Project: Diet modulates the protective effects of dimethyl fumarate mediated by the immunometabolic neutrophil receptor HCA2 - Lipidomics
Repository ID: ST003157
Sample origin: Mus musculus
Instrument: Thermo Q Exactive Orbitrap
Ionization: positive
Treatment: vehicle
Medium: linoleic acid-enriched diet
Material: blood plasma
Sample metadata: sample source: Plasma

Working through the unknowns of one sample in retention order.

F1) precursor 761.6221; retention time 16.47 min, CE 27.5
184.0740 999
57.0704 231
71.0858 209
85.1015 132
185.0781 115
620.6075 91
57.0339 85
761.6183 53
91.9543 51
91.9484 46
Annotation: Composition C43H87NO7P+; not identified further. Likely class: Glycerophospholipids. What was isolated is the M+1 isotope of that ion. The spectrum may be mixed.

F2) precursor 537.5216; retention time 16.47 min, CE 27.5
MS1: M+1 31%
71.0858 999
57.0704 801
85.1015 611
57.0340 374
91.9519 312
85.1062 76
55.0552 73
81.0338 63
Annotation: Tentative composition C35H69O3+.
Assigned peaks: 55.0552 C4H7+; 57.0340 C3H5O+; 57.0704 C4H9+; 71.0858 C5H11+; 81.0338 C5H5O+; 85.1015 C6H13+

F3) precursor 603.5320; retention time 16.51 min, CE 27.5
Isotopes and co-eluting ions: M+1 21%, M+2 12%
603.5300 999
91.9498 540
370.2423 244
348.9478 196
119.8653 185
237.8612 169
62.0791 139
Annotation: Reads as inorganic or metal-containing ion.

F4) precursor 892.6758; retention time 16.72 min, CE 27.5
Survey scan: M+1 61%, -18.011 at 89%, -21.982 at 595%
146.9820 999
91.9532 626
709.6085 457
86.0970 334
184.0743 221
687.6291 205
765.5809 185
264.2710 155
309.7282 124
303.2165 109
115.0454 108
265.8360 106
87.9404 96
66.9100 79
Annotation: Ion C50H96NNaO8P+, likely [M+Na]+ of C50H96NO8P; structure open. Likely class: Glycerophospholipids.
Assigned peaks: 86.0970 C5H12N+; 146.9820 C2H5NaO4P+; 264.2710 C18H34N+; 303.2165 C16H31O5+

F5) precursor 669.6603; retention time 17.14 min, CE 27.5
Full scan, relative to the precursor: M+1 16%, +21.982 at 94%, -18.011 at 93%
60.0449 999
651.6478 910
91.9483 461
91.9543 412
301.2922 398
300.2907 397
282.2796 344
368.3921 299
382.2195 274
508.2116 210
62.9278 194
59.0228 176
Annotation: Tentative composition C42H86NO4+. What was isolated is the M+1 isotope of that ion.

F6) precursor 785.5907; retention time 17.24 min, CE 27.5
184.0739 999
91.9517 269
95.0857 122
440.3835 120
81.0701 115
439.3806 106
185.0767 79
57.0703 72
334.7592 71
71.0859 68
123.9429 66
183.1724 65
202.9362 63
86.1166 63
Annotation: By mass alone: 95.0857 C7H11+, 81.0701 C6H9+, 71.0859 C5H11+, 57.0703 C4H9+. The spectrum may be mixed.

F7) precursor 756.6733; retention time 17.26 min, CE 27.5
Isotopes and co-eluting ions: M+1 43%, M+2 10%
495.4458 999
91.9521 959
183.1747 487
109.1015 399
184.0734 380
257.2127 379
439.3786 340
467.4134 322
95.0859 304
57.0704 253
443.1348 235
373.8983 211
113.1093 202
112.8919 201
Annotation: By mass alone: 109.1015 C8H13+, 95.0859 C7H11+, 57.0704 C4H9+.

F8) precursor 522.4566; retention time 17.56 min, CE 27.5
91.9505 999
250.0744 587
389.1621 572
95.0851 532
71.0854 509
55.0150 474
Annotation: Tentative composition C33H61O4+. What was isolated is the M+1 isotope of that ion.

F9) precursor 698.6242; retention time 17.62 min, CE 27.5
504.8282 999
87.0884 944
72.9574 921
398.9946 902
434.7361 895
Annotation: Reads as inorganic or metal-containing ion.

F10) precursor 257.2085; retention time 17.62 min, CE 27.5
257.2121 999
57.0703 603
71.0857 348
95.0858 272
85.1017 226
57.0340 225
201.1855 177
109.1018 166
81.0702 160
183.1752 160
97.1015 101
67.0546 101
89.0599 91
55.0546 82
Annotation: Probably MG 12:0, C15H30O4, as [M+H-H2O]+.
Assigned peaks: 55.0546 C4H7+; 57.0340 C3H5O+; 57.0703 C4H9+; 67.0546 C5H7+; 71.0857 C5H11+; 81.0702 C6H9+; 85.1017 C6H13+; 95.0858 C7H11+; 97.1015 C7H13+; 109.1018 C8H13+; 183.1752 C12H23O+; 201.1855 C12H25O2+; 257.2121 C15H29O3+ precursor

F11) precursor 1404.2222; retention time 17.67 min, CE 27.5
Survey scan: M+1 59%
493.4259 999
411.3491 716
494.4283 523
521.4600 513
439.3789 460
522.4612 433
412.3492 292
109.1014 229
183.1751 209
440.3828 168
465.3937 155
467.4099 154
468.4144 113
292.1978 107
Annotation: By mass alone: 109.1014 C8H13+.

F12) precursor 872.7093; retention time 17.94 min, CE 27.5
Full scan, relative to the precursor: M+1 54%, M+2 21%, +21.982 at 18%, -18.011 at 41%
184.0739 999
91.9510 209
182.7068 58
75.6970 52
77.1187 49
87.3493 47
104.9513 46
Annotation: Ion C50H99NO8P+, likely [M+H]+ of C50H98NO8P; structure open. Likely class: Glycerophospholipids.
Assigned peaks: 184.0739 C5H15NO4P+

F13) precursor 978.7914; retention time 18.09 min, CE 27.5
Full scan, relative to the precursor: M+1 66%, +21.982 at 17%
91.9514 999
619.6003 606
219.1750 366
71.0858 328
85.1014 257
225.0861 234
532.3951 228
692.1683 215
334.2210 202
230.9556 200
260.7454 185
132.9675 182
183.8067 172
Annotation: By mass alone: 85.1014 C6H13+, 71.0858 C5H11+.

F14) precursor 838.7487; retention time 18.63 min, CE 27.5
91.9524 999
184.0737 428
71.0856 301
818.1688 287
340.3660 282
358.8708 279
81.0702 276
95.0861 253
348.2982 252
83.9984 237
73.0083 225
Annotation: By mass alone: 95.0861 C7H11+, 81.0702 C6H9+, 71.0856 C5H11+.

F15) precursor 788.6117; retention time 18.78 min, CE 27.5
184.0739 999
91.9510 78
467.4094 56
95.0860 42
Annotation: Probably PC 36:1, C44H86NO8P, as [M+H]+. The spectrum may be mixed.
Assigned peaks: 95.0860 C7H11+; 184.0739 C5H15NO4P+; 467.4094 C29H55O4+

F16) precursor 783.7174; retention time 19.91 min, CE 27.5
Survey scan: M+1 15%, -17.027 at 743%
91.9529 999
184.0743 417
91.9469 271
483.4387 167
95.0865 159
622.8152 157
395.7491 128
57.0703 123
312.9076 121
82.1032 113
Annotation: By mass alone: 95.0865 C7H11+, 57.0703 C4H9+.

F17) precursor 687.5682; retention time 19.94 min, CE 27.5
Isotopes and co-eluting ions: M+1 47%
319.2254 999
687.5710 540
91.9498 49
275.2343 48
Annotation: Formula candidates: C42H75N2O5+ (score 0.09, explains 66%).

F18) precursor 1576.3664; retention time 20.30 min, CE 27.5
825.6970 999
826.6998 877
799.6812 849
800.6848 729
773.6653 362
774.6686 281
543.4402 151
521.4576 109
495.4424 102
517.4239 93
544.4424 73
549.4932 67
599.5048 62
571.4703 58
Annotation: Composition C98H184NaO12+; not identified further. This ion alone may not settle the call. Much of the strong signal is not assigned to this ion.

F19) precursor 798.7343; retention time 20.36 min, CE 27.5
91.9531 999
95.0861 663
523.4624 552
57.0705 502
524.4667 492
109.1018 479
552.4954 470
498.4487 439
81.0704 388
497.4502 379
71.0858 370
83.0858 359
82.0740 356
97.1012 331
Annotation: By mass alone: 109.1018 C8H13+, 97.1012 C7H13+, 95.0861 C7H11+, 83.0858 C6H11+, 81.0704 C6H9+, 71.0858 C5H11+, 57.0705 C4H9+.

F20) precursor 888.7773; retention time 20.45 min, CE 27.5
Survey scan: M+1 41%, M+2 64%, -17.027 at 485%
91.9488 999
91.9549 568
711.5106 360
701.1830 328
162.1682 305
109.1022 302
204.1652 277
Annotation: Tentative composition C56H104NO6+. What was isolated is the M+2 isotope of that ion.

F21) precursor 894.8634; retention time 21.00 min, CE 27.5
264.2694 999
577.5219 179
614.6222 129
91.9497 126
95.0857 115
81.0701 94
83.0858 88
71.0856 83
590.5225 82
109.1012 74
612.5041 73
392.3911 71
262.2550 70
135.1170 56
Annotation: By mass alone: 95.0857 C7H11+, 83.0858 C6H11+, 81.0701 C6H9+, 71.0856 C5H11+. The spectrum may be mixed.

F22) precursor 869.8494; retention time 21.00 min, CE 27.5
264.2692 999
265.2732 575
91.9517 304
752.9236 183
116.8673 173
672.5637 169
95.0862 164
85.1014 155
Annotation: By mass alone: 95.0862 C7H11+, 85.1014 C6H13+. The spectrum may be mixed.

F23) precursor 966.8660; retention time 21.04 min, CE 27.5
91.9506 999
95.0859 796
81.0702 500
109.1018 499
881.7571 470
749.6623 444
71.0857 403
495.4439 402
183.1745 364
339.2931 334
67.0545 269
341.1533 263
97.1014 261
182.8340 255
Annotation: By mass alone: 109.1018 C8H13+, 97.1014 C7H13+, 95.0859 C7H11+, 81.0702 C6H9+, 71.0857 C5H11+, 67.0545 C5H7+.

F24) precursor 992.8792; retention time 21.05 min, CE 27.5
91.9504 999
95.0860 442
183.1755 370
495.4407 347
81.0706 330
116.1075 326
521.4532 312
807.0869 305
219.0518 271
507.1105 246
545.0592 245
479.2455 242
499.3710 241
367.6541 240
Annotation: By mass alone: 95.0860 C7H11+, 81.0706 C6H9+.

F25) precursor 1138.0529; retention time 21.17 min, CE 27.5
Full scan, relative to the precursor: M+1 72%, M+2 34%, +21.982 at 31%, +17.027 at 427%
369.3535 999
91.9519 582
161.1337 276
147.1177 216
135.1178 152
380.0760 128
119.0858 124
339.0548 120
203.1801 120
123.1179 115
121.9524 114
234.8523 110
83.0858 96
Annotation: By mass alone: 161.1337 C12H17+, 147.1177 C11H15+, 135.1178 C10H15+, 123.1179 C9H15+, 119.0858 C9H11+, 83.0858 C6H11+.

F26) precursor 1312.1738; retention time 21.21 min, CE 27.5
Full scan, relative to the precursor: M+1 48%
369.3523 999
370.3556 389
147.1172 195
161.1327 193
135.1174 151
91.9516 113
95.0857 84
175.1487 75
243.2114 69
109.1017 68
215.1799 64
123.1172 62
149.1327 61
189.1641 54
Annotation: By mass alone: 147.1172 C11H15+, 135.1174 C10H15+, 123.1172 C9H15+, 109.1017 C8H13+, 95.0857 C7H11+.

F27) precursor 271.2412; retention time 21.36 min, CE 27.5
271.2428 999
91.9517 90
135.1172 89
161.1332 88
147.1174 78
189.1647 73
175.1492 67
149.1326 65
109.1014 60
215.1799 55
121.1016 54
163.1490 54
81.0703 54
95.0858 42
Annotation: Composition C20H31+; not identified further.
Assigned peaks: 81.0703 C6H9+; 95.0858 C7H11+; 109.1014 C8H13+; 121.1016 C9H13+; 135.1172 C10H15+; 147.1174 C11H15+; 149.1326 C11H17+; 161.1332 C12H17+; 163.1490 C12H19+; 175.1492 C13H19+; 189.1647 C14H21+; 215.1799 C16H23+; 271.2428 C20H31+ precursor

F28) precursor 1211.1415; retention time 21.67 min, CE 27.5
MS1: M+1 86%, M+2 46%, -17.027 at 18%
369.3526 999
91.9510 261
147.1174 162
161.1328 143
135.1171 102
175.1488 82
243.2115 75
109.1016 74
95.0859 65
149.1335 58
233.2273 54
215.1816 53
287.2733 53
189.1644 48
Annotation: By mass alone: 149.1335 C11H17+, 147.1174 C11H15+, 135.1171 C10H15+, 109.1016 C8H13+, 95.0859 C7H11+.

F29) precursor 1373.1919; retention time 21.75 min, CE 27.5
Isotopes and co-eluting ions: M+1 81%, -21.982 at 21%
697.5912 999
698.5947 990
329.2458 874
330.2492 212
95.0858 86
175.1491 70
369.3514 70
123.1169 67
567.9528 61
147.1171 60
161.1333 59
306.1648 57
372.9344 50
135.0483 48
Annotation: By mass alone: 161.1333 C12H17+, 95.0858 C7H11+.
